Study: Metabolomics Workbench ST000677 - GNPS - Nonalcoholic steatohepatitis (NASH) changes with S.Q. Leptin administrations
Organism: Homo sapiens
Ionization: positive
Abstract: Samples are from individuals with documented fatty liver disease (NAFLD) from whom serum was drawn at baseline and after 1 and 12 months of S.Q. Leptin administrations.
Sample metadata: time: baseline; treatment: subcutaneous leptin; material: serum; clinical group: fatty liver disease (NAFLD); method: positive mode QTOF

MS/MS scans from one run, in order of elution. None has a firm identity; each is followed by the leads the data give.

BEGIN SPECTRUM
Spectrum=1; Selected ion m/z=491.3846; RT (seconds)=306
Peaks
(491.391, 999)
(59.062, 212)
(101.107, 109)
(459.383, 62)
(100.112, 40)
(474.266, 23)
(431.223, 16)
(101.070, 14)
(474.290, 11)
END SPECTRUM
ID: Fragments with one fitting formula: 101.107 C5H13N2+, 101.070 C4H9N2O+, 100.112 C6H14N+. No formula scored well. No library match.

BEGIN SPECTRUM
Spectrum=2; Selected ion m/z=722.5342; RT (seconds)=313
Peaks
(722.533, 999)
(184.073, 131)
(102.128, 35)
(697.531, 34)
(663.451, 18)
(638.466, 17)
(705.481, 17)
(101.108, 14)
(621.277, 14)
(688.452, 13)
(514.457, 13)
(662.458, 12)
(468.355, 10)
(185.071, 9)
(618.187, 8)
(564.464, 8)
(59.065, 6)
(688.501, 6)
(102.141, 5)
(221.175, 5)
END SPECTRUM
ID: Fragments with one fitting formula: 102.128 C6H16N+, 101.108 C5H13N2+. No formula scored well. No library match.

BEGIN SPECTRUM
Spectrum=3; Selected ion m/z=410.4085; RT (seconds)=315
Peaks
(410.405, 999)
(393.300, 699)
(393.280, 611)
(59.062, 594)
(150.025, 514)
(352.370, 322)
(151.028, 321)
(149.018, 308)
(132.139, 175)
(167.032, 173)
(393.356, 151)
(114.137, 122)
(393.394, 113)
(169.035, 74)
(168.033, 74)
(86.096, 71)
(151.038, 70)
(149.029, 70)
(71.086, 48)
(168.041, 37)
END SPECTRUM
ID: Fragments with one fitting formula: 132.139 C7H18NO+, 86.096 C5H12N+, 71.086 C5H11+. No formula scored well. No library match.

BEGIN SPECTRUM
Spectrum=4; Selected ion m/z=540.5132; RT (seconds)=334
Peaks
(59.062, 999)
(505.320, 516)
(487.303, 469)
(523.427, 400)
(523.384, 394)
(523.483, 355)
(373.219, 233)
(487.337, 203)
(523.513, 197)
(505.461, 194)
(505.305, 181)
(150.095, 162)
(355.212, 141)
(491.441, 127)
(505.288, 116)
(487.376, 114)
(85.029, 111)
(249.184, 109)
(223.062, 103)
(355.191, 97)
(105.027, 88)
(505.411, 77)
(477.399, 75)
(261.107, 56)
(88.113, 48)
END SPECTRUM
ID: Neutral losses: NH3 to 523.483. Fragments with one fitting formula: 85.029 C4H5O2+. No formula scored well. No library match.

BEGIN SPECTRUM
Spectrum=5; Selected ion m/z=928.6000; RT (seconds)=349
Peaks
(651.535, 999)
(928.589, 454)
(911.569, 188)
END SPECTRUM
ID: A weak lead: PI 40:6, C49H83O13P, [M+NH4]+.
Peaks:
911.569 C49H84O13P+ (NH3 lost)
928.589 C49H87NO13P+ precursor

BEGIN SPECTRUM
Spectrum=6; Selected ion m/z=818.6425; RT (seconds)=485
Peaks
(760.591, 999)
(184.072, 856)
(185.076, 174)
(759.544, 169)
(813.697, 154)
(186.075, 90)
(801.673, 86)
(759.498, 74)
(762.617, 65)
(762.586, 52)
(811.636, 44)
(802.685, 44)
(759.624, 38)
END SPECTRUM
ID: Tentative composition C47H90NNaO6P+. This ion alone may not settle the call.

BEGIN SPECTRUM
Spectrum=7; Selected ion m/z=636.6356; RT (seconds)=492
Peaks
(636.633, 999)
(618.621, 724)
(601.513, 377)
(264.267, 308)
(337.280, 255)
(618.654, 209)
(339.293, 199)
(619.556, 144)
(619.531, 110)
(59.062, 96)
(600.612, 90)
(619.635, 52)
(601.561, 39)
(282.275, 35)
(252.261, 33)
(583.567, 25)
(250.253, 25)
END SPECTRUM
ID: Neutral losses: H2O to 618.621, 2 H2O to 600.612. No formula scored well. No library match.

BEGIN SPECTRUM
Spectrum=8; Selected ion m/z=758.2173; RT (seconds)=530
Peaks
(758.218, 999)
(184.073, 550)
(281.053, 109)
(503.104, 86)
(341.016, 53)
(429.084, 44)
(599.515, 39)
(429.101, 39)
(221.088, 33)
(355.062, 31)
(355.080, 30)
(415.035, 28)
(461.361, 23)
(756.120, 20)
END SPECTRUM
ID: Likely siloxane background ion.

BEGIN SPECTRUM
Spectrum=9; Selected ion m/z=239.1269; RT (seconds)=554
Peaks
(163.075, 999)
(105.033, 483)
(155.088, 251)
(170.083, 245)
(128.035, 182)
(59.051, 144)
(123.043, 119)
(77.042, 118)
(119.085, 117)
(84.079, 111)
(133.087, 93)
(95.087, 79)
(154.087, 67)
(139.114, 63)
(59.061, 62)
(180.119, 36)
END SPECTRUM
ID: Fragments with one fitting formula: 133.087 C6H13O3+, 59.061 C2H7N2+. No formula scored well. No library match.

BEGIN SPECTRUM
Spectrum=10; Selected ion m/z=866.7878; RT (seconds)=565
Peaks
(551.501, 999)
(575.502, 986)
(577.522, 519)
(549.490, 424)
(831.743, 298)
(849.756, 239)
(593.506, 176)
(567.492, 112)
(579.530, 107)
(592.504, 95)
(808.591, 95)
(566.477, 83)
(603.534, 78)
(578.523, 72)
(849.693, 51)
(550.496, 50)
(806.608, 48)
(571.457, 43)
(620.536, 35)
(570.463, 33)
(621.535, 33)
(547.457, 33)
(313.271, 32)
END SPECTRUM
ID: Ion C53H104NO7+, likely [M+NH4]+ of C53H100O7; structure open.
Peaks:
549.490 C35H65O4+
551.501 C35H67O4+
566.477 C34H64NO5+
571.457 C33H63O7+
577.522 C37H69O4+
831.743 C53H99O6+ (H2O + NH3 lost)
849.756 C53H101O7+ (NH3 lost)

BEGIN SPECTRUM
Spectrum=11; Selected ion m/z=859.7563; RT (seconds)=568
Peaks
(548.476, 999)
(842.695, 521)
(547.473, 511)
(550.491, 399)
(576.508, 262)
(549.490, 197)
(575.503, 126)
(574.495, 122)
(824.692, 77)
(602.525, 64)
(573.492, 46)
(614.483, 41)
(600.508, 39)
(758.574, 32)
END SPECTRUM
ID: Tentative composition C54H100NO6+. The selected precursor is its M+1 isotope peak.

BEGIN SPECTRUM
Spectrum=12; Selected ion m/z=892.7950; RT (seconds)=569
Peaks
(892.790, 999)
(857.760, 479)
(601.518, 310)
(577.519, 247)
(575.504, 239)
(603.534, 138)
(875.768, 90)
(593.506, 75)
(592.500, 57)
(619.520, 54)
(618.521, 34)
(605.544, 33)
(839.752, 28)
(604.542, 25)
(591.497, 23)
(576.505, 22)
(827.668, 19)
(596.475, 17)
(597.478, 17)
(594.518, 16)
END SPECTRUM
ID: Neutral losses: NH3 to 875.768, H2O + NH3 to 857.760. No formula scored well. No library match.

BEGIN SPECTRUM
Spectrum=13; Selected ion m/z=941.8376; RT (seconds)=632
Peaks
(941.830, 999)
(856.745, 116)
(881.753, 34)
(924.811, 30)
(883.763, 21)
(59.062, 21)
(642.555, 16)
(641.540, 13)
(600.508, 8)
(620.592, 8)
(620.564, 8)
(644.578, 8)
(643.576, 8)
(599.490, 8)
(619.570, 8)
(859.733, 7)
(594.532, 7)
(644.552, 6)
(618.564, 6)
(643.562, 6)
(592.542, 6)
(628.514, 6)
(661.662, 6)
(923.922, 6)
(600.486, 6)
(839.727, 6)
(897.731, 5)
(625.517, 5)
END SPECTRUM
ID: Tentative composition C59H109N2O6+. This ion alone may not settle the call.
Peaks:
618.564 C36H76NO6+
620.564 C39H74NO4+
641.540 C41H71NO4+•
643.562 C37H75N2O6+
643.576 C41H75N2O3+
839.727 C53H95N2O5+
856.745 C54H98NO6+ (C5H11N lost)
881.753 C56H99NO6+•
883.763 C56H101NO6+•
941.830 C59H109N2O6+ precursor

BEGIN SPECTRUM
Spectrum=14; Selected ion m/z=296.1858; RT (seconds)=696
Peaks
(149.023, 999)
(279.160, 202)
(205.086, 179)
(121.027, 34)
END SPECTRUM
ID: Likely Dibutyl phthalate, CCCCOC(=O)c1ccccc1C(=O)OCCCC or a close isomer (C16H22O4, [M+NH4]+).
Chance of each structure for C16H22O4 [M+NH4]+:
45% Dibutyl phthalate, CCCCOC(=O)c1ccccc1C(=O)OCCCC
3% Diisobutyl phthalate, CC(C)COC(=O)c1ccccc1C(=O)OCC(C)C
52% other
Peaks:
149.023 C8H5O3+
279.160 C16H23O4+ (NH3 lost)

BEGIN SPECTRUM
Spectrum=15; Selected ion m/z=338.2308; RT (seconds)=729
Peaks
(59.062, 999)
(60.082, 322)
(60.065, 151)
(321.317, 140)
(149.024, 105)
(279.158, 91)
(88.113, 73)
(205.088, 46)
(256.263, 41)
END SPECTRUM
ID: Fragments with one fitting formula: 88.113 C5H14N+, 60.082 C3H10N+. No formula scored well. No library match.

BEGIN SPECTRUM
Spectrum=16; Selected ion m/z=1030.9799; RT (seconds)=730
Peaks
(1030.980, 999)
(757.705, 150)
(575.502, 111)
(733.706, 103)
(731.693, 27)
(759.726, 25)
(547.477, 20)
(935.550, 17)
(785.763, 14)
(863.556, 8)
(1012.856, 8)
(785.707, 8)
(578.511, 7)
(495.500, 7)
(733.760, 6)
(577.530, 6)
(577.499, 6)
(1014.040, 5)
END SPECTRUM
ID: Tentative composition C66H128NO6+.
Peaks:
575.502 C37H67O4+
578.511 C36H68NO4+
731.693 C48H91O4+
733.706 C48H93O4+
757.705 C50H93O4+
759.726 C50H95O4+
1030.980 C66H128NO6+ precursor
